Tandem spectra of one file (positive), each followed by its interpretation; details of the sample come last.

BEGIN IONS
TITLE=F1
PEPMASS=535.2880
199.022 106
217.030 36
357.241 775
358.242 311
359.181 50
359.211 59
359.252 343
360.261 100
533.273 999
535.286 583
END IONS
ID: Ion formula C27H44NaO9+; adduct and structure open. This scan alone may not settle the call. It comes off at 276 s.

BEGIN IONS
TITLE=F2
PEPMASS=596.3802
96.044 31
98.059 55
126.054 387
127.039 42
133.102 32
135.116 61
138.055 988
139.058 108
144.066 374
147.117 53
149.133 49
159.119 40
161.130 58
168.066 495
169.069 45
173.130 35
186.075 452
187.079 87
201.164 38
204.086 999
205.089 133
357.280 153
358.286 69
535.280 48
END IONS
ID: Tentatively CC(=O)NC1C(OC2CC3C4CCC(C(C)CCC(=O)O)C4(C)CCC3C3(C)CCC(O)CC23)OC(CO)C(O)C1O or a related isomer (C32H53NO9, [M+H]+). Class: Steroids and steroid derivatives. It comes off at 278 s.
Peak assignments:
  357.280: C24H37O2+
  204.086: C8H14NO5+
  186.075: C8H12NO4+
  168.066: C8H10NO3+
  149.133: C11H17+
  147.117: C11H15+
  144.066: C6H10NO3+
  138.055: C7H8NO2+
  135.116: C10H15+
  127.039: C6H7O3+
  126.054: C6H8NO2+
Candidates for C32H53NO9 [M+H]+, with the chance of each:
  CC(=O)NC1C(OC2CC3C4CCC(C(C)CCC(=O)O)C4(C)CCC3C3(C)CCC(O)CC23)OC(CO)C(O)C1O, p=0.11
  CC(=O)NC1C(OC2CCC3(C)C(C2)CC(O)C2C3CCC3(C)C(C(C)CCC(=O)O)CCC23)OC(CO)C(O)C1O, p=0.08
  CC(=O)NC1C(OC2CC3CC(O)CCC3(C)C3CCC4(C)C(C(C)CCC(=O)O)CCC4C23)OC(CO)C(O)C1O, p=0.05
  CC(=O)NC1C(OC2CCC3(C)C(CCC4C3CC(O)C3(C)C(C(C)CCC(=O)O)CCC43)C2)OC(CO)C(O)C1O, p=0.05
  CC(=O)NC1C(OC2CCC3(C)C(C2)C(O)CC2C4CCC(C(C)CCC(=O)O)C4(C)CCC23)OC(CO)C(O)C1O, p=0.04
  not listed, p=0.67

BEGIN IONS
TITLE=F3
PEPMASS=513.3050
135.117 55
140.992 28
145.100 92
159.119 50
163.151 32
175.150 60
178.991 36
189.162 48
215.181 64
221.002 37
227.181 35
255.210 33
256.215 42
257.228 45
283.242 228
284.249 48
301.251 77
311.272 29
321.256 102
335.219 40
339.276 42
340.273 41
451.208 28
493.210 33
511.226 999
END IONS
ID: Ion formula C27H45O9+; adduct and structure open. This scan alone may not settle the call. Some main peaks are unassigned, so the spectrum may be mixed. It comes off at 288 s.

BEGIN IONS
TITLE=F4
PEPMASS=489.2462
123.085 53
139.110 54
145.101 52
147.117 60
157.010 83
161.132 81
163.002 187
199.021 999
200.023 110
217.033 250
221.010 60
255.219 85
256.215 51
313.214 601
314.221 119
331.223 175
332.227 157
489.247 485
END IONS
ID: Likely Androsterone glucuronide, CC12CCC3C(CCC4CC(OC5OC(C(=O)O)C(O)C(O)C5O)CCC43C)C1CCC2=O or a close isomer (C25H38O8, [M+Na]+). Class: Steroids and steroid derivatives. It comes off at 290 s.
Peak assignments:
  489.247: C25H38NaO8+ precursor
  331.223: C19H32NaO3+
  314.221: C19H31NaO2+•
  313.214: C19H30NaO2+
  199.021: C6H8NaO6+
  161.132: C12H17+
  157.010: C4H6NaO5+
  147.117: C11H15+
  145.101: C11H13+
Candidates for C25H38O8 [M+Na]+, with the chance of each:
  Androsterone glucuronide, CC12CCC3C(CCC4CC(OC5OC(C(=O)O)C(O)C(O)C5O)CCC43C)C1CCC2=O, p=0.87
  5alpha-dihydrotestosterone 17-O-(beta-glucuronate), CC12CCC(=O)CC1CCC1C2CCC2(C)C(OC3OC(C(=O)O)C(O)C(O)C3O)CCC12, p=0.05
  not listed, p=0.08

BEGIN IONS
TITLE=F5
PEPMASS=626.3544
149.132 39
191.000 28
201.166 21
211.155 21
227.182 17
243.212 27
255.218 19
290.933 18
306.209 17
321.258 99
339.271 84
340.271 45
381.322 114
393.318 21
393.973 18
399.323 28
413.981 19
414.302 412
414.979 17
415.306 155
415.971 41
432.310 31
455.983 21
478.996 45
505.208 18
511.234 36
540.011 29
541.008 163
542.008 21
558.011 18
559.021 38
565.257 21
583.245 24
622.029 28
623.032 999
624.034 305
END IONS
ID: Ion C32H52NO11+, likely [M+H]+ of C32H51NO11; structure open. Some main peaks are unassigned, so the spectrum may be mixed. It comes off at 291 s.

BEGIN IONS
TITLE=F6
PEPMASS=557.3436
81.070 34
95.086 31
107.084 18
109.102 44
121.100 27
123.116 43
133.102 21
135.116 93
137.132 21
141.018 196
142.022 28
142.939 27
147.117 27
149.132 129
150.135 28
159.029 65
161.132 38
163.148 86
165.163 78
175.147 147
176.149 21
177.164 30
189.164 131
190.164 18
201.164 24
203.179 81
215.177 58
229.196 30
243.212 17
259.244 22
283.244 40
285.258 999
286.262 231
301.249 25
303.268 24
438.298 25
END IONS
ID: Ion C28H49N2O9+, likely [M+NH4]+ of C28H45NO9; structure open. Class: Steroids and steroid derivatives. It comes off at 306 s.
Peak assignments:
  285.258: C21H33+
  203.179: C15H23+
  189.164: C14H21+
  175.147: C13H19+
  165.163: C12H21+
  163.148: C12H19+
  159.029: C6H7O5+
  149.132: C11H17+
  141.018: C6H5O4+
  135.116: C10H15+
  123.116: C9H15+
  109.102: C8H13+
Candidates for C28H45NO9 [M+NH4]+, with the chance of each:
  CC(OC1OC(C(=O)O)C(O)C(O)C1O)C1CCC2C3CCC4CC(OC(N)=O)CCC4(C)C3CCC12C (in silico), p=0.07
  CC(OC(N)=O)C1CCC2C3CCC4CC(OC5OC(C(=O)O)C(O)C(O)C5O)CCC4(C)C3CCC12C (in silico), p=0.03
  not listed, p=0.90

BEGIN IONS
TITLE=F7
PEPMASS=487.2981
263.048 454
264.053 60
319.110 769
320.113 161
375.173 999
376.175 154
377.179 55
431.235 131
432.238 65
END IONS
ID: Tentatively CC(C)(C)c1cc2c(c(C(C)(C)C)c1)OP(=O)(O)Oc1c(cc(C(C)(C)C)cc1C(C)(C)C)C2 (C29H43O4P, [M+H]+). Class: Organic phosphoric acids and derivatives. It comes off at 465 s.
Peak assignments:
  431.235: C25H36O4P+ loss of C4H8
  375.173: C21H28O4P+
  319.110: C17H20O4P+
Candidates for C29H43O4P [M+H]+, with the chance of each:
  CC(C)(C)c1cc2c(c(C(C)(C)C)c1)OP(=O)(O)Oc1c(cc(C(C)(C)C)cc1C(C)(C)C)C2, p=0.58
  not listed, p=0.42

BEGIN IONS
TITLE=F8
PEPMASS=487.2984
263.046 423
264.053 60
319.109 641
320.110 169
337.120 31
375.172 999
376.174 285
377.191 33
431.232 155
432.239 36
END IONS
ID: Tentatively CC(C)(C)c1cc2c(c(C(C)(C)C)c1)OP(=O)(O)Oc1c(cc(C(C)(C)C)cc1C(C)(C)C)C2 (C29H43O4P, [M+H]+). Class: Organic phosphoric acids and derivatives. It comes off at 467 s.
Peak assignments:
  375.172: C21H28O4P+
  319.109: C17H20O4P+
  263.046: C13H12O4P+
Candidates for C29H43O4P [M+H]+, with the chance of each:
  CC(C)(C)c1cc2c(c(C(C)(C)C)c1)OP(=O)(O)Oc1c(cc(C(C)(C)C)cc1C(C)(C)C)C2, p=0.53
  CC(C)(C)c1ccc2c(C(C)(C)C)c1Cc1c(C(C)(C)C)ccc(c1C(C)(C)C)OP(=O)(O)O2, p=0.04
  COP1(=O)Oc2c(cc(C(C)(C)C)cc2C(C)(C)C)-c2cc(C(C)(C)C)cc(C(C)(C)C)c2O1, p=0.04
  CC(C)(C)c1cc2c(c(C(C)(C)C)c1)Cc1c(cc(C(C)(C)C)cc1C(C)(C)C)OP(=O)(O)O2, p=0.04
  not listed, p=0.35

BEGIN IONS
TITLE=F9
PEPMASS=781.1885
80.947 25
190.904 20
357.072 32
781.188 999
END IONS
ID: Reads as siloxane background ion. This scan alone may not settle the call. It comes off at 602 s.

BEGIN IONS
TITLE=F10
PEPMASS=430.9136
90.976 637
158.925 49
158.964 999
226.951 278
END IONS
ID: Likely salt cluster ion: C6H6O12Na7+. It comes off at 730 s.

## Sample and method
Organism or sample type: Homo sapiens
Mass spectrometer: maXis
Material: urine
Clinical group: pregnant
Treatment: after probiotic supplement
Method: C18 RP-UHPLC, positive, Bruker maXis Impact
Dataset: Seed - Probiotic Supplement During Pregnancy
Tags: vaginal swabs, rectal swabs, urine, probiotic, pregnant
